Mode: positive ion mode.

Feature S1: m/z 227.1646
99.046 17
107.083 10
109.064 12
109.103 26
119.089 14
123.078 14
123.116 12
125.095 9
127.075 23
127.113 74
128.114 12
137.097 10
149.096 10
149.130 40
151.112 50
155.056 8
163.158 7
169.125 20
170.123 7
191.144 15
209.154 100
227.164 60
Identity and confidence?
Ion C13H23O3+, likely [M+H]+ of C13H22O3; structure open. Estimated probability 0.89. It comes off at 2.8 min.
Assigned peaks: 109.064 C7H9O+; 127.075 C7H11O2+; 127.113 C8H15O+; 149.096 C10H13O+ (loss of C3H10O2); 151.112 C10H15O+ (loss of C3H8O2); 191.144 C13H19O+ (loss of 2 H2O); 209.154 C13H21O2+ (loss of H2O); 227.164 C13H23O3+ precursor

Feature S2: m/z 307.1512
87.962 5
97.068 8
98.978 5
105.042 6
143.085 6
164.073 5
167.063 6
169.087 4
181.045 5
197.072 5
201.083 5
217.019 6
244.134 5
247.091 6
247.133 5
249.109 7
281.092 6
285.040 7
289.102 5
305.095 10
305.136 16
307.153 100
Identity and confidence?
Best ion formula, uncertain: C15H24NaO5+. It comes off at 2.7 min.

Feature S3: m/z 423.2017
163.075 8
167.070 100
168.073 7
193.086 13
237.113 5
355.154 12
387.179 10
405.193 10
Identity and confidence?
Tentatively 5,5'-Dimethoxysecoisolariciresinol, COc1cc(CC(CO)C(CO)Cc2cc(OC)c(O)c(OC)c2)cc(OC)c1O (C22H30O8, [M+H]+). Likely class: Dibenzylbutane lignans. Estimated probability 0.58. It comes off at 2.9 min.
Assigned peaks: 163.075 C10H11O2+; 167.070 C9H11O3+; 193.086 C11H13O3+; 237.113 C13H17O4+; 355.154 C21H23O5+ (loss of CH8O3); 387.179 C22H27O6+ (loss of 2 H2O); 405.193 C22H29O7+ (loss of H2O)
Ranked candidates for C22H30O8 [M+H]+: 58% 5,5'-Dimethoxysecoisolariciresinol, COc1cc(CC(CO)C(CO)Cc2cc(OC)c(O)c(OC)c2)cc(OC)c1O; 42% not listed

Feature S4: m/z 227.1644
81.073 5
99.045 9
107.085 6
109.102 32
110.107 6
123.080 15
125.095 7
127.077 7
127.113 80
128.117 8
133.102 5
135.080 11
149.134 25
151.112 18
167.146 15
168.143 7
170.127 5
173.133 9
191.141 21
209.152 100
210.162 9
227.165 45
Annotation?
Ion formula C13H23O3+; adduct and structure open. This scan alone may not settle the call. It comes off at 2.8 min.

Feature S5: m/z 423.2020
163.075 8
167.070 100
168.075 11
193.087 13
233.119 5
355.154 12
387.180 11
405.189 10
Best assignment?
Tentatively 5,5'-Dimethoxysecoisolariciresinol, COc1cc(CC(CO)C(CO)Cc2cc(OC)c(O)c(OC)c2)cc(OC)c1O (C22H30O8, [M+H]+). Likely class: Dibenzylbutane lignans. Estimated probability 0.58. It comes off at 2.9 min.
Assigned peaks: 163.075 C10H11O2+; 167.070 C9H11O3+; 193.087 C11H13O3+; 355.154 C21H23O5+ (loss of CH8O3); 387.180 C22H27O6+ (loss of 2 H2O); 405.189 C22H29O7+ (loss of H2O)
Ranked candidates for C22H30O8 [M+H]+: 58% 5,5'-Dimethoxysecoisolariciresinol, COc1cc(CC(CO)C(CO)Cc2cc(OC)c(O)c(OC)c2)cc(OC)c1O; 42% not listed

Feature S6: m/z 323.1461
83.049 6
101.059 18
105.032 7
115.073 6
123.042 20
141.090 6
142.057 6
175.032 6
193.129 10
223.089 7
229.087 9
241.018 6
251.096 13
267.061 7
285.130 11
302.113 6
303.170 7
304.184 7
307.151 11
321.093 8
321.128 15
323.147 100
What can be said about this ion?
Best ion formula, uncertain: C15H24NaO6+. It comes off at 2.9 min.

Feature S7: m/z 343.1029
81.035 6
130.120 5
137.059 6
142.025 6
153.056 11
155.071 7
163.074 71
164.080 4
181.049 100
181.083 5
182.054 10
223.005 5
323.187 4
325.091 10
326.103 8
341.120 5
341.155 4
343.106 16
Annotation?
Ion C15H19O9+, likely [M+H]+ of C15H18O9; structure open. Estimated probability 0.74. It comes off at 2.8 min.
Assigned peaks: 137.059 C8H9O2+; 155.071 C8H11O3+; 181.049 C9H9O4+; 325.091 C15H17O8+ (loss of H2O); 343.106 C15H19O9+ precursor

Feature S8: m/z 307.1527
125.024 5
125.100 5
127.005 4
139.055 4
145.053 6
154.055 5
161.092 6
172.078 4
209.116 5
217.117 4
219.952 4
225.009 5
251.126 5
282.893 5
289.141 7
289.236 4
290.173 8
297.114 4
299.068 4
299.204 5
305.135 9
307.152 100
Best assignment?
Best ion formula, uncertain: C15H24NaO5+. This scan alone may not settle the call. It comes off at 2.7 min.

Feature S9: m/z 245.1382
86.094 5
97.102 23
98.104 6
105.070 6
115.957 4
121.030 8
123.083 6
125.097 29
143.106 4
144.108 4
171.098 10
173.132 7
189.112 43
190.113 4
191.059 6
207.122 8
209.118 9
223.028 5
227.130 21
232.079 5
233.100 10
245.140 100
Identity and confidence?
Mass differences fit 2 H2O to 209.118. Candidate ion formulas, none certain: C12H21O5+ (score 0.85, explains 41%). The first would be C12H20O5 as [M+H]+. If C12H21O5+: assigned ions: 209.118 C12H17O3+, 207.122 C9H19O5+, 189.112 C9H17O4+, 125.097 C8H13O+, 105.070 C8H9+, 97.102 C7H13+. It comes off at 2.8 min.

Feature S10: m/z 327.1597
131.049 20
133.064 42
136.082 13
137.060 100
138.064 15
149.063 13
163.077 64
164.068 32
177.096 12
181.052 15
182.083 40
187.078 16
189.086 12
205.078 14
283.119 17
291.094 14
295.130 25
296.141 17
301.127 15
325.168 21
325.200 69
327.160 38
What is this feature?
Ion formula C20H23O4+; adduct and structure open. Some main peaks are unassigned, so the spectrum may be mixed. It comes off at 2.8 min.

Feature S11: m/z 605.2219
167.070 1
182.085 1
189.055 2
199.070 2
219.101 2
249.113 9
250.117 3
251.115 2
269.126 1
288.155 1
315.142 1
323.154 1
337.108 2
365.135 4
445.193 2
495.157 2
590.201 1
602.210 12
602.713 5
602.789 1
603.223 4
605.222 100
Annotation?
Ion formula C28H38NaO13+; adduct and structure open. This scan alone may not settle the call. It comes off at 2.6 min.

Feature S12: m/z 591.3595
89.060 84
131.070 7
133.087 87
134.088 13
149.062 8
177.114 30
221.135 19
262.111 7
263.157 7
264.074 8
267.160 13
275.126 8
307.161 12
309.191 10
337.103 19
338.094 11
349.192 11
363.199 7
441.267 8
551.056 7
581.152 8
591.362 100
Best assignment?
Likely HO-PEG13-OH, OCCOCCOCCOCCOCCOCCOCCOCCOCCOCCOCCOCCOCCO (C26H54O14, [M+H]+). Likely class: Organooxygen compounds. Estimated probability 0.83. It comes off at 2.8 min.
Assigned peaks: 89.060 C4H9O2+ from *CCOCCO; 131.070 C6H11O3+; 133.087 C6H13O3+ from *CCOCCOCCO; 267.160 C15H23O4+; 275.126 C16H19O4+; 309.191 C14H29O7+ from *CCOCCOCCOCCOCCOCCOCCO; 591.362 C26H55O14+ precursor
Ranked candidates for C26H54O14 [M+H]+: 83% HO-PEG13-OH, OCCOCCOCCOCCOCCOCCOCCOCCOCCOCCOCCOCCOCCO; 17% not listed

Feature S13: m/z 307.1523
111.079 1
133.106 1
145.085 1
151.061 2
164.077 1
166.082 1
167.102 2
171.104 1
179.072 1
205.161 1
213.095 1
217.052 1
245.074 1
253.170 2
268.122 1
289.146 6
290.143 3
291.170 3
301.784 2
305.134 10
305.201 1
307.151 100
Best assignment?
Best ion formula, uncertain: C15H24NaO5+. This scan alone may not settle the call. It comes off at 3.0 min.

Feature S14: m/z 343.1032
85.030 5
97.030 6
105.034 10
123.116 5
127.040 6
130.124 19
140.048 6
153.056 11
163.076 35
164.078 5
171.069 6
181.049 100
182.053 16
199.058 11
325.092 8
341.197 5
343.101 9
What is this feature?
Best ion formula, uncertain: C15H19O9+. This scan alone may not settle the call. Estimated probability 0.81. It comes off at 2.7 min.
Assigned peaks: 105.034 C7H5O+; 163.076 C10H11O2+; 181.049 C9H9O4+; 325.092 C15H17O8+ (loss of H2O); 343.101 C15H19O9+ precursor

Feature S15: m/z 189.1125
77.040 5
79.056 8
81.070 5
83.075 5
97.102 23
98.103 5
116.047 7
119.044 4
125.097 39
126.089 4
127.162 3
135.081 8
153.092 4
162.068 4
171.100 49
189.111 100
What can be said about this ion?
Ion formula C9H17O4+; adduct and structure open. Likely class: Fatty Acyls. This scan alone may not settle the call. Estimated probability 0.98. It comes off at 3.0 min.
Assigned peaks: 81.070 C6H9+; 97.102 C7H13+ (loss of C2H4O4); 125.097 C8H13O+ (loss of CH2O2 + H2O); 135.081 C9H11O+ (loss of 3 H2O); 189.111 C9H17O4+ precursor

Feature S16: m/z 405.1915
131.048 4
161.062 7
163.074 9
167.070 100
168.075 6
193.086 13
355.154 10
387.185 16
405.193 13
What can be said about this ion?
Ion C22H29O7+, likely [M+H]+ of C22H28O7; structure open. This scan alone may not settle the call. Estimated probability 0.78. It comes off at 2.9 min.
Assigned peaks: 131.048 C9H7O+; 167.070 C9H11O3+; 193.086 C11H13O3+; 355.154 C21H23O5+ (loss of CH6O2); 405.193 C22H29O7+ precursor

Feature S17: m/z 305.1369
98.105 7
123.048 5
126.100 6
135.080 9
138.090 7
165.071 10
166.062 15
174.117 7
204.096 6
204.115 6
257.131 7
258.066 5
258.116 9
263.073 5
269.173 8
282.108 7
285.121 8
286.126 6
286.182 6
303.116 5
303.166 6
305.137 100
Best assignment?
Best ion formula, uncertain: C15H22NaO5+. This scan alone may not settle the call. It comes off at 2.9 min.

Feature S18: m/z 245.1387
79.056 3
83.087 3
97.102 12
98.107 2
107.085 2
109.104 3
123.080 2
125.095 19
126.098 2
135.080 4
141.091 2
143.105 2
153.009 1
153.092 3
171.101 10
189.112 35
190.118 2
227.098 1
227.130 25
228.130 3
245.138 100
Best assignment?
Ion formula C12H21O5+; adduct and structure open. This scan alone may not settle the call. Estimated probability 0.94. It comes off at 2.9 min.
Assigned peaks: 107.085 C8H11+; 123.080 C8H11O+; 125.095 C8H13O+; 135.080 C9H11O+; 141.091 C8H13O2+; 171.101 C9H15O3+ (loss of C3H6O2); 189.112 C9H17O4+ (loss of C3H4O); 245.138 C12H21O5+ precursor

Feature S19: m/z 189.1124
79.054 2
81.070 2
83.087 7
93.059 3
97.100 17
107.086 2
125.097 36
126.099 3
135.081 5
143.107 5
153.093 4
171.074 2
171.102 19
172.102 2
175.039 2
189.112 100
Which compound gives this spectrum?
Ion C9H17O4+, likely [M+H]+ of C9H16O4; structure open. This scan alone may not settle the call. Estimated probability 0.91. It comes off at 2.9 min.
Assigned peaks: 79.054 C6H7+; 81.070 C6H9+; 97.100 C7H13+ (loss of C2H4O4); 107.086 C8H11+ (loss of CH6O4); 135.081 C9H11O+ (loss of 3 H2O); 143.107 C8H15O2+ (loss of CH2O2); 171.102 C9H15O3+ (loss of H2O); 189.112 C9H17O4+ precursor
Ranked candidates for C9H16O4 [M+H]+: 36% Azelaic acid, O=C(O)CCCCCCCC(=O)O; 64% not listed

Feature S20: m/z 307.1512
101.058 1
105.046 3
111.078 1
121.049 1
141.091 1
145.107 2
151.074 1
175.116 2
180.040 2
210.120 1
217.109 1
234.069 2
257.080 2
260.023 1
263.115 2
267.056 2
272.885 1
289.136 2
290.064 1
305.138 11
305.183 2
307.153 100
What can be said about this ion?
Best ion formula, uncertain: C15H24NaO5+. This scan alone may not settle the call. It comes off at 2.9 min.

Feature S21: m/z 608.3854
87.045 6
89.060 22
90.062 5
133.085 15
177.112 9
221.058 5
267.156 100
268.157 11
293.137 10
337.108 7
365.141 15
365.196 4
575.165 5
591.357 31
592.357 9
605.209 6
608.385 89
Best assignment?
Ion formula C26H58NO14+; adduct and structure open. It comes off at 2.8 min.

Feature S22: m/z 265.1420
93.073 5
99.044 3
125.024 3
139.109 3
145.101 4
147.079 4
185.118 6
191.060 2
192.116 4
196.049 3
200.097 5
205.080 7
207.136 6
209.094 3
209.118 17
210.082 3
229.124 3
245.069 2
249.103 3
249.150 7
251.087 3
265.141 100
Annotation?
Best ion formula, uncertain: C13H22NaO4+. This scan alone may not settle the call. It comes off at 3.0 min.

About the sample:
Species: Homo sapiens
Mass spectrometer: maXis
Study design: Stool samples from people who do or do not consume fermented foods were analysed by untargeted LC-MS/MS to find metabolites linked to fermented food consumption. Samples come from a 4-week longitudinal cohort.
Material: feces
Project: Danone fermentation study
MassIVE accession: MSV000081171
